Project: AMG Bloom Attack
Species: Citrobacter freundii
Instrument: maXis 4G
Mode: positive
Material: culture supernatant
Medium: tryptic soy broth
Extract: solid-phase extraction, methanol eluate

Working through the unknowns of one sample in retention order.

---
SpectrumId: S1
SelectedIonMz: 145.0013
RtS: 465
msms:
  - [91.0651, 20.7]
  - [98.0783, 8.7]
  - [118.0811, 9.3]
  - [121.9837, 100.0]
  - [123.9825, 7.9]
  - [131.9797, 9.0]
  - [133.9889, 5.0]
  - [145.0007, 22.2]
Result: Likely inorganic or metal-containing ion.

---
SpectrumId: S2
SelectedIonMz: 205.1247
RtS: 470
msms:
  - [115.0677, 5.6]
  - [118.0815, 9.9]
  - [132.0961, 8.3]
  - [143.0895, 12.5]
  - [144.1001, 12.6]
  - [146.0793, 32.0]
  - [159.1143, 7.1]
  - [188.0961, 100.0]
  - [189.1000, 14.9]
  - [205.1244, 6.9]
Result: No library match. No formula scored well. Precursor loses NH3 to 188.0961.

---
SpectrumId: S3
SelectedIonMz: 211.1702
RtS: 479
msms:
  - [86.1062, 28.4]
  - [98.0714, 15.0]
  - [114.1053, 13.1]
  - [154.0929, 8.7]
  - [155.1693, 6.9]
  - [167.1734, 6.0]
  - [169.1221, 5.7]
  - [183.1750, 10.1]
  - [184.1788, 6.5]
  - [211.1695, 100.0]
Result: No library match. No formula scored well. Precursor loses CO to 183.1750, C3H6 to 169.1221.

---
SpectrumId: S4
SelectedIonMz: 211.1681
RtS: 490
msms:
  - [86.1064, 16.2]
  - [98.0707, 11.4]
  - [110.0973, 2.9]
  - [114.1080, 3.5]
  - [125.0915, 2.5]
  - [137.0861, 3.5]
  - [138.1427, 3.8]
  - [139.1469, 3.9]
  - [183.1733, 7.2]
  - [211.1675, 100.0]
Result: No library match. No formula scored well. Precursor loses CO to 183.1733. Small ions: 139.1469 C10H19+.

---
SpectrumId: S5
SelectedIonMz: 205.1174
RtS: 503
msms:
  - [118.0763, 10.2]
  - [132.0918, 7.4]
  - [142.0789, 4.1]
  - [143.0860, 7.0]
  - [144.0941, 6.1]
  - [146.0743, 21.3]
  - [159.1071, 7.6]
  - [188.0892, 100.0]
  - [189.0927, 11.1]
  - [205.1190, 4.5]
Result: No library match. No formula scored well. Precursor loses NH3 to 188.0892.

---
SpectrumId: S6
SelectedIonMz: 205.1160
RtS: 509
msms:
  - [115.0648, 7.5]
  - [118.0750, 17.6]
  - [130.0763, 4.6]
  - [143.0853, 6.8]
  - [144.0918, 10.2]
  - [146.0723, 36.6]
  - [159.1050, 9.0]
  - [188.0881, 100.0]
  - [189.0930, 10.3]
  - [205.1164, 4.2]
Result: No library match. No formula scored well. Precursor loses NH3 to 188.0881.

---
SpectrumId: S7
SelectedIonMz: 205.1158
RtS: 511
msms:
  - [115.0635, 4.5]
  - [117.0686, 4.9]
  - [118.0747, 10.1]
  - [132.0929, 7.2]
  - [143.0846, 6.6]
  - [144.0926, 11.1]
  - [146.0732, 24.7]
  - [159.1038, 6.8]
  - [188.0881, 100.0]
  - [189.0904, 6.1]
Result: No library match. Ranked ion formulas (unconfirmed): C12H14FN2+ (53% of fragment height). Precursor loses NH3 to 188.0881.

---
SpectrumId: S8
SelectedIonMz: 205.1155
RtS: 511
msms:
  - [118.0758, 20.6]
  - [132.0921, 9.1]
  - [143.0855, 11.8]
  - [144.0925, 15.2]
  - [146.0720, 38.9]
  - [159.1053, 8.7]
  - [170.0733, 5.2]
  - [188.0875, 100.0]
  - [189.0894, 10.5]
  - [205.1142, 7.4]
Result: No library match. No formula scored well. Precursor loses NH3 to 188.0875.

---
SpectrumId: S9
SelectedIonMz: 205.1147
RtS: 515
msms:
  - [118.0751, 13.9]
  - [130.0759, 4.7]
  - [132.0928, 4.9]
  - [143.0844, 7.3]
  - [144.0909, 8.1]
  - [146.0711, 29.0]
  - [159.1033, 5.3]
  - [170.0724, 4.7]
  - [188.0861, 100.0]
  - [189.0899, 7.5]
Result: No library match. Ranked ion formulas (unconfirmed): C12H14FN2+ (48% of fragment height).

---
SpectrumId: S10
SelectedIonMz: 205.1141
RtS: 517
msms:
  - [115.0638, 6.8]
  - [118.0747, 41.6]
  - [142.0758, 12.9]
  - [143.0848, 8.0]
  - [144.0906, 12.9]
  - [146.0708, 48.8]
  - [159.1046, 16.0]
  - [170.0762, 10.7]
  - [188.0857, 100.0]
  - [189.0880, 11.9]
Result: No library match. No formula scored well. Precursor loses NH3 to 188.0857, H2O + NH3 to 170.0762.

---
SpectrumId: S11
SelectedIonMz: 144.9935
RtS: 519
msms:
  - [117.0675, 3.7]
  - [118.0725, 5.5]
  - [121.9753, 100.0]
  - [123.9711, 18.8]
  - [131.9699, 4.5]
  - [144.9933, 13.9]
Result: Likely inorganic or metal-containing ion.

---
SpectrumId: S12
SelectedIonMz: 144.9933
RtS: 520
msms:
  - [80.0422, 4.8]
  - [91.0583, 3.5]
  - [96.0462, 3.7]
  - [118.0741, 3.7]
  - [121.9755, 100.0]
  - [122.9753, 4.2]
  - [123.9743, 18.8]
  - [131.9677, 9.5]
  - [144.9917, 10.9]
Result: Likely inorganic or metal-containing ion.

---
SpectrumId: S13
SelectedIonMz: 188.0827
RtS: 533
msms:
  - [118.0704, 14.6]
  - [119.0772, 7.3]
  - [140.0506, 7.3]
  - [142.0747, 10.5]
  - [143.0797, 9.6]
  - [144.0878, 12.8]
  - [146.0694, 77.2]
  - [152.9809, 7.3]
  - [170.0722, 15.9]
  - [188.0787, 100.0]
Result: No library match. Ranked ion formulas (unconfirmed): C10H10N3O+ (26% of fragment height). Precursor loses H2O to 170.0722.

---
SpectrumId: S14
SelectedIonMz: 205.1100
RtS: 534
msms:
  - [115.0611, 9.1]
  - [118.0723, 19.7]
  - [132.0869, 7.2]
  - [143.0806, 9.7]
  - [144.0888, 12.4]
  - [146.0686, 43.2]
  - [159.1012, 9.3]
  - [170.0726, 4.9, "C10H8N3+"]
  - [188.0819, 100.0, "C10H10N3O+"]
  - [189.0857, 10.7]
Result: Best ion formula, uncertain: C10H13N4O+.

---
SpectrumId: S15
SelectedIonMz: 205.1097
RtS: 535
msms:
  - [118.0711, 10.8]
  - [132.0884, 5.4]
  - [143.0800, 3.6]
  - [144.0895, 8.0]
  - [146.0684, 24.3]
  - [159.1007, 6.7]
  - [188.0819, 100.0, "C10H10N3O+"]
  - [189.0861, 9.9]
  - [205.1103, 5.2, "C10H13N4O+ (precursor)"]
Result: Best ion formula, uncertain: C10H13N4O+.

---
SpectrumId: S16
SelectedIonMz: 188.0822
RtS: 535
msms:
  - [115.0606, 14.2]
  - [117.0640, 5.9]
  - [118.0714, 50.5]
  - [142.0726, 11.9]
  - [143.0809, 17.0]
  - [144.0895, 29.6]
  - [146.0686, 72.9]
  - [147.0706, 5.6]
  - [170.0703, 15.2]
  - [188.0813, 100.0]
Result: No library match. No formula scored well. Precursor loses H2O to 170.0703.

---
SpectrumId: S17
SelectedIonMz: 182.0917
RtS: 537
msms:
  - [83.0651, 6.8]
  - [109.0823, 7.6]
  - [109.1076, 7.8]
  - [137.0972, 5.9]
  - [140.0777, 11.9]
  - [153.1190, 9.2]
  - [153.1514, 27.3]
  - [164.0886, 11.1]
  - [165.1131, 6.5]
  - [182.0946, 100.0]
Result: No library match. No formula scored well.

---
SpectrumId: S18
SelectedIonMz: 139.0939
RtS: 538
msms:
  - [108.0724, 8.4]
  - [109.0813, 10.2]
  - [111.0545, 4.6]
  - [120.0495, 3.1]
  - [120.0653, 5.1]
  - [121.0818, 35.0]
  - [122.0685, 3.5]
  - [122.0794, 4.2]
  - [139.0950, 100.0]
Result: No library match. No formula scored well. Precursor loses H2O to 121.0818.

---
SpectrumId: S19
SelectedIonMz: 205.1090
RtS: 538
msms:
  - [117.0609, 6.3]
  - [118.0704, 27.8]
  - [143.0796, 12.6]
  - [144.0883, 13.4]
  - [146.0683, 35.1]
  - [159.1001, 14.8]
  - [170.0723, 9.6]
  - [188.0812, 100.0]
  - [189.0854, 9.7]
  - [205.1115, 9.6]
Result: Best ion formula, uncertain: C10H13N4O+.

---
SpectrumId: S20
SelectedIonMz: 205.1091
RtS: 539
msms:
  - [118.0709, 16.1]
  - [132.0873, 7.2]
  - [142.0728, 5.5]
  - [143.0807, 7.9]
  - [144.0889, 12.7]
  - [146.0678, 35.0]
  - [159.1011, 12.1]
  - [170.0689, 5.7]
  - [188.0819, 100.0, "C10H10N3O+"]
  - [189.0829, 10.3]
Result: Best ion formula, uncertain: C10H13N4O+.

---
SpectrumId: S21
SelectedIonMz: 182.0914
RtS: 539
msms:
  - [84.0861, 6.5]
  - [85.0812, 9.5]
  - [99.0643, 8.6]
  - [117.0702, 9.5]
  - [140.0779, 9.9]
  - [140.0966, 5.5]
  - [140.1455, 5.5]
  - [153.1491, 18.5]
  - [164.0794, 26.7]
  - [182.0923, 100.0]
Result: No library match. No formula scored well. Precursor loses H2O to 164.0794.

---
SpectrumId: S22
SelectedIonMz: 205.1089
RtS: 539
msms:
  - [118.0708, 21.7]
  - [130.0719, 5.6]
  - [132.0881, 6.0]
  - [142.0729, 5.5]
  - [143.0819, 6.3]
  - [144.0883, 12.6]
  - [146.0689, 32.1]
  - [159.1013, 9.2]
  - [188.0814, 100.0, "C10H10N3O+"]
  - [189.0847, 10.3]
Result: Best ion formula, uncertain: C10H13N4O+.

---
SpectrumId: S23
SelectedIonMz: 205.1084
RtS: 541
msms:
  - [118.0704, 23.7]
  - [132.0877, 9.1]
  - [143.0784, 7.2]
  - [144.0865, 10.5]
  - [146.0682, 38.7]
  - [159.1011, 9.4]
  - [170.0700, 8.0, "C10H8N3+"]
  - [188.0809, 100.0, "C10H10N3O+"]
  - [189.0845, 11.8]
  - [205.1076, 6.6, "C10H13N4O+ (precursor)"]
Result: Best ion formula, uncertain: C10H13N4O+.

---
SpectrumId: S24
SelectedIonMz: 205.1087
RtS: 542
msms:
  - [115.0597, 7.0]
  - [118.0700, 19.9]
  - [132.0871, 7.0]
  - [143.0809, 8.2]
  - [144.0882, 11.7]
  - [146.0673, 38.8]
  - [159.1002, 9.2]
  - [188.0807, 100.0, "C10H10N3O+"]
  - [189.0833, 10.5]
  - [205.1087, 5.9, "C10H13N4O+ (precursor)"]
Result: Best ion formula, uncertain: C10H13N4O+.

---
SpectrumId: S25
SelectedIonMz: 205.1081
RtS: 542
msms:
  - [115.0582, 6.8]
  - [118.0706, 23.9]
  - [130.0706, 6.0]
  - [132.0878, 5.9]
  - [143.0809, 7.9]
  - [144.0882, 15.1]
  - [146.0671, 37.7]
  - [159.0991, 11.6]
  - [188.0809, 100.0, "C10H10N3O+"]
  - [189.0838, 8.9]
Result: Best ion formula, uncertain: C10H13N4O+.

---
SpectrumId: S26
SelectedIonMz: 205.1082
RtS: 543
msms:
  - [115.0602, 7.3]
  - [118.0698, 16.1]
  - [132.0872, 7.6]
  - [143.0787, 9.3]
  - [144.0878, 14.6]
  - [146.0664, 39.3]
  - [159.0992, 10.3]
  - [188.0802, 100.0, "C10H10N3O+"]
  - [189.0859, 12.9]
  - [205.1085, 6.8, "C10H13N4O+ (precursor)"]
Result: Best ion formula, uncertain: C10H13N4O+.

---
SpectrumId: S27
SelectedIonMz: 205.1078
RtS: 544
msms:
  - [118.0711, 30.0]
  - [132.0874, 8.1]
  - [142.0707, 6.3]
  - [143.0796, 8.6]
  - [144.0884, 12.8]
  - [146.0675, 41.8]
  - [159.0995, 10.6]
  - [170.0679, 7.3]
  - [188.0802, 100.0, "C10H10N3O+"]
  - [189.0833, 9.0]
Result: Best ion formula, uncertain: C10H13N4O+.

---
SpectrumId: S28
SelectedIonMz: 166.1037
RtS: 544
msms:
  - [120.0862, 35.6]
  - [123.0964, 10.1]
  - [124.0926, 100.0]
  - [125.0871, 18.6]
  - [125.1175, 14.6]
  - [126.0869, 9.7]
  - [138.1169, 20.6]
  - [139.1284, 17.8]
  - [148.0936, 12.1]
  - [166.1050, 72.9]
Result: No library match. No formula scored well. Precursor loses H2O to 148.0936, C2H2O to 124.0926, HNCO to 123.0964.

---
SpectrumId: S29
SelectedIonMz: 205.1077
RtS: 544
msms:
  - [115.0594, 5.4]
  - [118.0704, 14.5]
  - [132.0866, 6.2]
  - [143.0812, 6.7]
  - [144.0886, 7.6]
  - [146.0667, 32.5]
  - [159.0995, 6.2]
  - [170.0672, 4.5]
  - [188.0801, 100.0, "C10H10N3O+"]
  - [189.0838, 10.3]
Result: Best ion formula, uncertain: C10H13N4O+.

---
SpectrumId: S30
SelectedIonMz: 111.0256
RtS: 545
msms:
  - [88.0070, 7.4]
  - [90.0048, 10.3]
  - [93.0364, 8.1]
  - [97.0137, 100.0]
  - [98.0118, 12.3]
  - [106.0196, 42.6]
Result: Best ion formula, uncertain: C6H7S+. Some main peaks are unassigned, so the spectrum may be mixed.

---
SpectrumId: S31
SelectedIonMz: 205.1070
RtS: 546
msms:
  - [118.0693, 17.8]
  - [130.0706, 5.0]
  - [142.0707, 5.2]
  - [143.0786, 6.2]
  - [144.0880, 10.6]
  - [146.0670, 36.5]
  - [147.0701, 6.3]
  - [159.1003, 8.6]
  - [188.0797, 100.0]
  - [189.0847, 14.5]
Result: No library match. Ranked ion formulas (unconfirmed): C8H14N4NaO+ (41% of fragment height). Precursor loses NH3 to 188.0797.

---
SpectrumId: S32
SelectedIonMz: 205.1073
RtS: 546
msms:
  - [118.0698, 15.6]
  - [132.0865, 5.6]
  - [143.0776, 6.8]
  - [144.0852, 11.9]
  - [146.0669, 30.2]
  - [159.0998, 10.9]
  - [170.0686, 5.1]
  - [188.0794, 100.0, "C10H10N3O+"]
  - [189.0831, 14.2]
  - [205.1075, 6.5, "C10H13N4O+ (precursor)"]
Result: Best ion formula, uncertain: C10H13N4O+.

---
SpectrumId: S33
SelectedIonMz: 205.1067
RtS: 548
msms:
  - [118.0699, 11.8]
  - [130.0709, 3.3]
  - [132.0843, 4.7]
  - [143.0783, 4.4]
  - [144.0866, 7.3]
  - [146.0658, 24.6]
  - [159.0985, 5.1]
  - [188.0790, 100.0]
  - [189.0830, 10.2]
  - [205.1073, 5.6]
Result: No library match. Ranked ion formulas (unconfirmed): C8H14N4NaO+ (31% of fragment height). Precursor loses NH3 to 188.0790.

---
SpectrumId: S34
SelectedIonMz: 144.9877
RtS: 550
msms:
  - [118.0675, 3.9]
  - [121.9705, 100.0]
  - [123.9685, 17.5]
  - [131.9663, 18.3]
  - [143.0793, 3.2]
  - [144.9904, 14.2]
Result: Likely inorganic or metal-containing ion.
